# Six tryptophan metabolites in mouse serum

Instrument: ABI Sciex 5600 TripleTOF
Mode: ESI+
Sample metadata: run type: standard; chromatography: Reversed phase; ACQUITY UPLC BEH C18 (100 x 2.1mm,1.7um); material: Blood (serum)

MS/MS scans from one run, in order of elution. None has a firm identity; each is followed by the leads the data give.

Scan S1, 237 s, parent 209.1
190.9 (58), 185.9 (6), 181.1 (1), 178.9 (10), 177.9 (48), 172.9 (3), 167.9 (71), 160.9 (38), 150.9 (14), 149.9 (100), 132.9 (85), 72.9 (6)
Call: Likely inorganic or metal-containing ion. A better scan would help confirm this. (p = 0.78)

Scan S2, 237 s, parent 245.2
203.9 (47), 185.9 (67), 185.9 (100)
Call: Likely inorganic or metal-containing ion. A better scan would help confirm this. (p = 0.78)

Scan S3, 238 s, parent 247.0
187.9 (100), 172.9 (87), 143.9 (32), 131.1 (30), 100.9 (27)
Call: Likely inorganic or metal-containing ion. A better scan would help confirm this. (p = 0.78)
